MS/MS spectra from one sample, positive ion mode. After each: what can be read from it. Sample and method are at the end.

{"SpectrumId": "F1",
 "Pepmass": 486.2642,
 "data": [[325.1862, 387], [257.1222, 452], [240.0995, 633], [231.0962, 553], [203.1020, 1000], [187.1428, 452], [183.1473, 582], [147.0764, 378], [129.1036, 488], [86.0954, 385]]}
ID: By mass alone: 86.0954 C5H12N+. Commonly read as 86.0954 (leucine or isoleucine immonium), though other structures fit. tR 177 s.

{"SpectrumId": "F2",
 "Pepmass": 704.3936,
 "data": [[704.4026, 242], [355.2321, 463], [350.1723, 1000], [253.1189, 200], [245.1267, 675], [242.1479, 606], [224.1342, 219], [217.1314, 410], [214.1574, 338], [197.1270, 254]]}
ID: No annotation. tR 244 s.

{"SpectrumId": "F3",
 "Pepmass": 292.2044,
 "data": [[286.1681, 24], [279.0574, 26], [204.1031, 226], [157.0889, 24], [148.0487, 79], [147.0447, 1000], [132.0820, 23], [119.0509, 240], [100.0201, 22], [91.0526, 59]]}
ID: Ion formula probably C21H26N+. May be an in-source fragment. Much of the strong signal is not assigned to this ion. tR 220 s.

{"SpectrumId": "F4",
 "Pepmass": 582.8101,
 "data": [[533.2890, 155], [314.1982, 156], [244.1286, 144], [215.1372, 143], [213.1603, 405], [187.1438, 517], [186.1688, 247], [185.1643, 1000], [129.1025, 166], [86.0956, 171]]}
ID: By mass alone: 129.1025 C6H13N2O+, 86.0956 C5H12N+. Commonly read as 86.0956 (leucine or isoleucine immonium), though other structures fit. tR 211 s.

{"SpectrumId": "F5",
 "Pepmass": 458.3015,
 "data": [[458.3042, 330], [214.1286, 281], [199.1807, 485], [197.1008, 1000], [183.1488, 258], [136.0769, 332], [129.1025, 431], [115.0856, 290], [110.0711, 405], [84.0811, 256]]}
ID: By mass alone: 129.1025 C6H13N2O+, 115.0856 C5H11N2O+, 84.0811 C5H10N+. Commonly read as 84.0811 (lysine or pipecolate immonium), though other structures fit. tR 179 s.

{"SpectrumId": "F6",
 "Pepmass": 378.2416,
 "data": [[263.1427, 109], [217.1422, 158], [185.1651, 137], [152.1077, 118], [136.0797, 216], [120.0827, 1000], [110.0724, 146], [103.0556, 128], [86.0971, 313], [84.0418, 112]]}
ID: By mass alone: 86.0971 C5H12N+. Commonly read as 86.0971 (leucine or isoleucine immonium), though other structures fit. Tentative formulas, best first: C17H36N3O4S+ 0.08. tR 221 s.

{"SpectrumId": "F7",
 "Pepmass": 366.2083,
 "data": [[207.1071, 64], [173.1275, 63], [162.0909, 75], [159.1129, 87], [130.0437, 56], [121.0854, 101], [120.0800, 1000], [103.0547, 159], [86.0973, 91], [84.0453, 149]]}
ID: By mass alone: 120.0800 C8H10N+, 103.0547 C8H7+, 86.0973 C5H12N+. Commonly read as 120.0800 (phenylalanine immonium), though other structures fit. tR 221 s.

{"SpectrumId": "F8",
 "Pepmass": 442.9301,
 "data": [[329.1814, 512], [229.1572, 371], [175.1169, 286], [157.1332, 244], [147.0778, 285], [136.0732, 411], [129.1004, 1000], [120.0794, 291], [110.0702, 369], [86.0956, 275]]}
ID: By mass alone: 86.0956 C5H12N+. Commonly read as 86.0956 (leucine or isoleucine immonium), though other structures fit. tR 183 s.

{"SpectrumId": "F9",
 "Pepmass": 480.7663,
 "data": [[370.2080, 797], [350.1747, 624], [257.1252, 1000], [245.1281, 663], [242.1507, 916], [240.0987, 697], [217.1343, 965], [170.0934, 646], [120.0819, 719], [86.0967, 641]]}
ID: By mass alone: 86.0967 C5H12N+. Commonly read as 86.0967 (leucine or isoleucine immonium), though other structures fit. tR 223 s.

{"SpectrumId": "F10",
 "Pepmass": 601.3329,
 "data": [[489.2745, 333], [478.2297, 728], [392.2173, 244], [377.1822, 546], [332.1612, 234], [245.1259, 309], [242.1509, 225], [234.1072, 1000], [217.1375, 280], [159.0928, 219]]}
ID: No confident match or formula. tR 240 s.

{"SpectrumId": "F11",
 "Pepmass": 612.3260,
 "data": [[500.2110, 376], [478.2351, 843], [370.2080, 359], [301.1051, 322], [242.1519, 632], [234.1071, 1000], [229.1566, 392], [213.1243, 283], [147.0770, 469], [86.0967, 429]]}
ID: By mass alone: 86.0967 C5H12N+. Commonly read as 86.0967 (leucine or isoleucine immonium), though other structures fit. tR 239 s.

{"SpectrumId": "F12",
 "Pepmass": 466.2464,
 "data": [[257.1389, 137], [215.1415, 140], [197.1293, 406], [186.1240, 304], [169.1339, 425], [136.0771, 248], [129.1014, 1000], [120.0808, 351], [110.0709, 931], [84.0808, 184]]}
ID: By mass alone: 169.1339 C9H17N2O+, 120.0808 C8H10N+, 84.0808 C5H10N+. Commonly read as 120.0808 (phenylalanine immonium), 84.0808 (lysine or pipecolate immonium), though other structures fit. tR 188 s.

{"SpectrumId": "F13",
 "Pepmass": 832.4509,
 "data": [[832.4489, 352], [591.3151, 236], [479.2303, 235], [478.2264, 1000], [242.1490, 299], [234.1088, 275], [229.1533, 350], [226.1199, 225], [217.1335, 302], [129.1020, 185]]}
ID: No confident match or formula. tR 237 s.

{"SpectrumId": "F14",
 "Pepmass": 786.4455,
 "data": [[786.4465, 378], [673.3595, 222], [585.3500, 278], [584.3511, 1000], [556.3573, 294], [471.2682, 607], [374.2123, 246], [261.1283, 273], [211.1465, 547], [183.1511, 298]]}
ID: Not annotated. tR 224 s.

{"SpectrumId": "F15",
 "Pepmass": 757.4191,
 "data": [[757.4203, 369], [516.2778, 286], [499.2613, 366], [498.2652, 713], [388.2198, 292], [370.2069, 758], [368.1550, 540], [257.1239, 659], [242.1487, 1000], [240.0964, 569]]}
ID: No annotation. tR 177 s.

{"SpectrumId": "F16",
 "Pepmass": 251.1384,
 "data": [[216.0766, 49], [180.0986, 35], [121.0827, 102], [121.0680, 61], [120.0815, 1000, "C8H10N+"], [105.0669, 30], [104.0620, 30], [103.0547, 316, "C8H7+"], [95.0428, 29], [86.0978, 29]]}
ID: Ion formula probably C13H19N2O3+. The call may need more than this one scan. tR 190 s.
Possible structures for C13H18N2O3 [M+H]+ (probability): 2-amino-6-(phenylformamido)hexanoic acid, NC(CCCCNC(=O)c1ccccc1)C(=O)O 0.53; other 0.47

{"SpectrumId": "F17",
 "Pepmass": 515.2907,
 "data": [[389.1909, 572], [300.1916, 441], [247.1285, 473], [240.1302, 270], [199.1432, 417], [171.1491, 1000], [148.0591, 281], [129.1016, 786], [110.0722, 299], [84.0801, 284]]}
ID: By mass alone: 84.0801 C5H10N+. Commonly read as 84.0801 (lysine or pipecolate immonium), though other structures fit. tR 184 s.

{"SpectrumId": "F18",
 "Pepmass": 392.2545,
 "data": [[336.6711, 98], [247.9310, 102], [164.0706, 105, "C9H10NO2+"], [159.0929, 369], [147.0476, 127], [133.0853, 117], [132.0803, 181, "C9H10N+"], [130.0652, 118, "C9H8N+"], [120.0814, 1000, "C8H10N+"], [86.0959, 171, "C5H12N+"]]}
ID: Ion formula probably C21H34N3O4+. tR 239 s.
Possible structures for C21H33N3O4 [M+H]+ (probability): Phe-Leu-Leu, CC(C)CC(NC(=O)C(CC(C)C)NC(=O)C(N)Cc1ccccc1)C(=O)O 0.08; Ile-Phe-Leu, CCC(C)C(N)C(=O)NC(Cc1ccccc1)C(=O)NC(CC(C)C)C(=O)O 0.07; Leu-Phe-Leu, CC(C)CC(N)C(=O)NC(Cc1ccccc1)C(=O)NC(CC(C)C)C(=O)O 0.05; Leu-Phe-Ile, CCC(C)C(NC(=O)C(Cc1ccccc1)NC(=O)C(N)CC(C)C)C(=O)O 0.04; Phe-Ile-Leu, CCC(C)C(NC(=O)C(N)Cc1ccccc1)C(=O)NC(CC(C)C)C(=O)O 0.04; other 0.72

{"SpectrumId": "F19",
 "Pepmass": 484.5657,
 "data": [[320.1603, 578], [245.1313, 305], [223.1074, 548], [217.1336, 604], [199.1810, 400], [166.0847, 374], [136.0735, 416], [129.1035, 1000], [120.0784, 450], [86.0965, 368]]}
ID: By mass alone: 86.0965 C5H12N+. Commonly read as 86.0965 (leucine or isoleucine immonium), though other structures fit. tR 197 s.

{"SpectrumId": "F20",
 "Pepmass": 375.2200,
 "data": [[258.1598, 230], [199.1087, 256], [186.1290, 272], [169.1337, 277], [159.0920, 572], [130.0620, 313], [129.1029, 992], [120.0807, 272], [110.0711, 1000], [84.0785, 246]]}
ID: By mass alone: 169.1337 C9H17N2O+, 129.1029 C6H13N2O+, 120.0807 C8H10N+. Commonly read as 120.0807 (phenylalanine immonium), though other structures fit. tR 187 s.

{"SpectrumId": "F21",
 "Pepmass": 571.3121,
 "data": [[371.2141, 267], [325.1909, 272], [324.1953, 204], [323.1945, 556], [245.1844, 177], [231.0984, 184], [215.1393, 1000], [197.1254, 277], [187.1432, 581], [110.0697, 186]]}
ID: Tentative formulas, best first: C30H43N4O7+ 0.27. tR 180 s.

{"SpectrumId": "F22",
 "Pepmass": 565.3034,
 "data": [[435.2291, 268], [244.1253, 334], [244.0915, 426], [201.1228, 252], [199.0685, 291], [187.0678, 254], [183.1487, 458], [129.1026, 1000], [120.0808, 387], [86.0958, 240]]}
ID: By mass alone: 129.1026 C6H13N2O+, 120.0808 C8H10N+, 86.0958 C5H12N+. Commonly read as 120.0808 (phenylalanine immonium), 86.0958 (leucine or isoleucine immonium), though other structures fit. tR 208 s.

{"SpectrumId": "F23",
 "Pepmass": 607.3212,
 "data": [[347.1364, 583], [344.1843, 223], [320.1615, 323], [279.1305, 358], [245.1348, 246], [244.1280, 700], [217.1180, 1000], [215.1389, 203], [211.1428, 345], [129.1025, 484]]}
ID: By mass alone: 129.1025 C6H13N2O+. tR 208 s.

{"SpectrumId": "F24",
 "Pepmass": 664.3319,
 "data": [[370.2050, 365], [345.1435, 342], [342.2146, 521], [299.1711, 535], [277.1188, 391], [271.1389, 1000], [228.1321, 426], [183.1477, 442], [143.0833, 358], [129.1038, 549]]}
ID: Not annotated. tR 208 s.

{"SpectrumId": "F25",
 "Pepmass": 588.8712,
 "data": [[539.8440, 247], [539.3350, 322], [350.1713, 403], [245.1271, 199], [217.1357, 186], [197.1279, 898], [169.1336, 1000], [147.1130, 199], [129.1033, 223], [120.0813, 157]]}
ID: By mass alone: 169.1336 C9H17N2O+, 120.0813 C8H10N+. Commonly read as 120.0813 (phenylalanine immonium), though other structures fit. tR 219 s.

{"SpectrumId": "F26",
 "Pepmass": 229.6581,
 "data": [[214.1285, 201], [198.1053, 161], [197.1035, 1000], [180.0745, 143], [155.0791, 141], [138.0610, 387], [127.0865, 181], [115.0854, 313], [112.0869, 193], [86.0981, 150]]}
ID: No annotation. tR 179 s.

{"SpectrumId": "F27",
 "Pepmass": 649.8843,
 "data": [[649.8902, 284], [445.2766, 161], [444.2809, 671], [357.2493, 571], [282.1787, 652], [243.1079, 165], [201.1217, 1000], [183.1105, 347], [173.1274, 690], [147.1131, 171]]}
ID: Unassigned. tR 226 s.

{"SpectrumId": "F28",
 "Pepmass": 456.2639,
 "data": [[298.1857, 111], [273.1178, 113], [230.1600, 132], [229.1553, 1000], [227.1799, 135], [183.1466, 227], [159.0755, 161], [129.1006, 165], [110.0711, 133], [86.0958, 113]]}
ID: By mass alone: 159.0755 C6H11N2O3+, 86.0958 C5H12N+. tR 235 s.

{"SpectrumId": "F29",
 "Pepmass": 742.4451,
 "data": [[742.4407, 391, "C33H60N9O10+ precursor"], [611.3526, 454], [498.2700, 640, "C25H40NO9+"], [483.2918, 437], [387.2368, 318], [370.2084, 785], [353.1851, 379, "C21H25N2O3+"], [257.1248, 1000], [242.1482, 977, "C11H20N3O3+"], [240.0976, 303]]}
ID: Ion C33H60N9O10+, likely [M+H]+ of C33H59N9O10; structure open. tR 213 s.

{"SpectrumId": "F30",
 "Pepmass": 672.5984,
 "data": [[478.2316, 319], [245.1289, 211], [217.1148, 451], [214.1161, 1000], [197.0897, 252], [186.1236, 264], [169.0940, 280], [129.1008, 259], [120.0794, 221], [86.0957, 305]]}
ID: By mass alone: 86.0957 C5H12N+. Commonly read as 86.0957 (leucine or isoleucine immonium), though other structures fit. tR 248 s.

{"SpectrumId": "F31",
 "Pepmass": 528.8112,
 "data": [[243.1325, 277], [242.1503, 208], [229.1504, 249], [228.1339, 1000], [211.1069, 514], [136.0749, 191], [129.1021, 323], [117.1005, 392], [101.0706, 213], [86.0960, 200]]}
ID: By mass alone: 101.0706 C4H9N2O+, 86.0960 C5H12N+. Commonly read as 86.0960 (leucine or isoleucine immonium), though other structures fit. tR 191 s.

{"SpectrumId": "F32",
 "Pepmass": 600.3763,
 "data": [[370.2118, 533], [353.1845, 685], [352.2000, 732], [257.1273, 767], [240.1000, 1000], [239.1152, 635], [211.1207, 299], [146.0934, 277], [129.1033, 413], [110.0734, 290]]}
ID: Unknown. tR 220 s.

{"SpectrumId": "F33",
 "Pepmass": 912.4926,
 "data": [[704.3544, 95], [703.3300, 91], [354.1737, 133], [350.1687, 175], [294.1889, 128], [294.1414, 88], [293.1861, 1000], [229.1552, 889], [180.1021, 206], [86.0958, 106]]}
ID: By mass alone: 86.0958 C5H12N+. tR 232 s.

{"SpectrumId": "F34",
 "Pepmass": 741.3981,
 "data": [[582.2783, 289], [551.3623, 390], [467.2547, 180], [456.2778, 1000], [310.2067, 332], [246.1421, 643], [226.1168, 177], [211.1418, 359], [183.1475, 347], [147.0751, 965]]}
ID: By mass alone: 147.0751 C5H11N2O3+. tR 229 s.

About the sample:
Source: Mus musculus
MS platform: maXis
Study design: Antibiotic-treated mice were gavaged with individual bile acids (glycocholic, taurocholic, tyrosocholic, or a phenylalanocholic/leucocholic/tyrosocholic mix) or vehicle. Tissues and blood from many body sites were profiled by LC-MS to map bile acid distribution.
Sample: health: healthy; material: stomach; method: C18 reverse phase, ESI positive, maXis Impact HD; extract: methanol-water (7:3); treatment: gavage of Glycocholic acid; background: antibiotic treated (ampicillin, vancomycin, neomycin, metronidazole)
Title: Antibiotic Mice All Tissue
Tags: Antibiotics, Bile Acids, Mice tissue
